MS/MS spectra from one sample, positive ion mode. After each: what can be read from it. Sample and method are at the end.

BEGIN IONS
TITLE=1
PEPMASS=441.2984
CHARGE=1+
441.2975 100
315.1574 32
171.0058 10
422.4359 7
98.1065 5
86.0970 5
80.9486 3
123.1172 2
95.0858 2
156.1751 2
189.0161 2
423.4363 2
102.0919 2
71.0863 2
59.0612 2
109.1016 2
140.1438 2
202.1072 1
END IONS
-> Fragments with one fitting formula: 156.1751 C10H22N+, 102.0919 C5H12NO+, 95.0858 C7H11+, 86.0970 C5H12N+, 71.0863 C5H11+, 59.0612 C2H7N2+. Commonly read as 86.0970 (leucine or isoleucine immonium), though other structures fit. Formula: undetermined. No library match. Retention time: 7.0 min.

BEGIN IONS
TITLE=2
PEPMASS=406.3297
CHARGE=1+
360.3242 100 C22H43NNaO+ (loss of CH2O2)
406.3296 21 C23H45NNaO3+ (precursor)
361.3276 19
END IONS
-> Ion formula probably C23H45NNaO3+. This scan alone may not settle the call. Retention time: 7.0 min.
Possible structures for C23H45NO3 [M+Na]+ (probability): 0.19 Serinolamide A, CCCCCCCCCCCCCC=CCCC(=O)N(C)C(CO)COC | 0.03 11-(dodecanoylamino)undecanoic acid, CCCCCCCCCCCC(=O)NCCCCCCCCCCC(=O)O | 0.78 something else

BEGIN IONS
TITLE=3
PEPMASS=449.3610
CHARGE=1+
449.3609 100 C26H50NaO4+ (precursor)
337.2353 12 C18H34NaO4+
149.0240 7
85.1018 6 C6H13+
71.0863 5 C5H11+
57.0707 4 C4H9+
80.9486 4
150.0267 3
123.1171 3
89.0604 3
90.9771 3
98.1097 2
105.0011 1
86.1053 1
95.0860 1 C7H11+
109.1015 1 C8H13+
338.2397 1
98.1038 1
END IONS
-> Ion formula probably C26H50NaO4+. Retention time: 7.1 min.
Possible structures for C26H50O4 [M+Na]+ (probability): 0.08 bis (2ethylhexyl) sebacate, CCCCC(CC)COC(=O)CCCCCCCCC(=O)OCC(CC)CCCC | 0.06 bis(6-methylheptyl) decanedioate, CC(C)CCCCCOC(=O)CCCCCCCCC(=O)OCCCCCC(C)C | 0.05 Dioctyl sebacate, CCCCCCCCOC(=O)CCCCCCCCC(=O)OCCCCCCCC | 0.81 something else

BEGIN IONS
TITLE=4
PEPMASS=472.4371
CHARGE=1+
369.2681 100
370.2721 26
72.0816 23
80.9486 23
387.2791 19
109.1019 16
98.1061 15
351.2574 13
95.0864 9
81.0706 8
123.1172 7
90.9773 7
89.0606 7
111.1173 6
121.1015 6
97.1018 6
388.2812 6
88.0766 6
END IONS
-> Fragments with one fitting formula: 121.1015 C9H13+, 111.1173 C8H15+, 109.1019 C8H13+, 97.1018 C7H13+, 95.0864 C7H11+, 89.0606 C4H9O2+, 88.0766 C4H10NO+, 81.0706 C6H9+, 72.0816 C4H10N+. Formula: undetermined. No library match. Retention time: 7.1 min.

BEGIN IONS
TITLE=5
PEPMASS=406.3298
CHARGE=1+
360.3243 100 C22H43NNaO+ (loss of CH2O2)
406.3297 21 C23H45NNaO3+ (precursor)
361.3273 20
END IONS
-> Ion formula probably C23H45NNaO3+. Retention time: 7.2 min.
Possible structures for C23H45NO3 [M+Na]+ (probability): 0.26 Serinolamide A, CCCCCCCCCCCCCC=CCCC(=O)N(C)C(CO)COC | 0.74 something else

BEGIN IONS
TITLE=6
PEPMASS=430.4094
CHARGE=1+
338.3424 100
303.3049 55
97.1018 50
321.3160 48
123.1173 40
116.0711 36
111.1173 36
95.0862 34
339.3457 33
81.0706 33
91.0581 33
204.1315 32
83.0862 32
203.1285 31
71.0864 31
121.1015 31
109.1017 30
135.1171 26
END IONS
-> Fragments with one fitting formula: 135.1171 C10H15+, 121.1015 C9H13+, 116.0711 C5H10NO2+, 111.1173 C8H15+, 109.1017 C8H13+, 97.1018 C7H13+, 95.0862 C7H11+, 83.0862 C6H11+, 81.0706 C6H9+, 71.0864 C5H11+. Formula: undetermined. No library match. Retention time: 7.2 min.

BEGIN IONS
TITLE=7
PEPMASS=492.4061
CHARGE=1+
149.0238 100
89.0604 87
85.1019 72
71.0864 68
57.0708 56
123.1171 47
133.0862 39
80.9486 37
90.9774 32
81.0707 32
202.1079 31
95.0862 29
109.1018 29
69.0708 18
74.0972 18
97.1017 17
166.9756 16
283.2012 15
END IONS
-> Fragments with one fitting formula: 109.1018 C8H13+, 97.1017 C7H13+, 95.0862 C7H11+, 89.0604 C4H9O2+, 85.1019 C6H13+, 81.0707 C6H9+, 74.0972 C4H12N+, 71.0864 C5H11+, 69.0708 C5H9+, 57.0708 C4H9+. Commonly read as 89.0604 (polyethylene glycol unit), though other structures fit. Formula: undetermined. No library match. Retention time: 7.2 min.

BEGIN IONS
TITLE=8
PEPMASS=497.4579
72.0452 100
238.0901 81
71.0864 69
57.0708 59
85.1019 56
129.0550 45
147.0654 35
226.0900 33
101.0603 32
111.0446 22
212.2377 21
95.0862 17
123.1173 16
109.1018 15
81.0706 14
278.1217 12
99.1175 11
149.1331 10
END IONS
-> Fragments with one fitting formula: 149.1331 C11H17+, 111.0446 C6H7O2+, 109.1018 C8H13+, 101.0603 C5H9O2+, 99.1175 C7H15+, 95.0862 C7H11+, 85.1019 C6H13+, 81.0706 C6H9+, 72.0452 C3H6NO+, 71.0864 C5H11+, 57.0708 C4H9+. Formula: undetermined. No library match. Retention time: 7.2 min.

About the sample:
Species: Mus musculus
Mass spectrometer: Q Exactive Plus
Sample metadata: treatment: untreated control; material: cells; dose: 0; strain: Neuro-2a
Dataset: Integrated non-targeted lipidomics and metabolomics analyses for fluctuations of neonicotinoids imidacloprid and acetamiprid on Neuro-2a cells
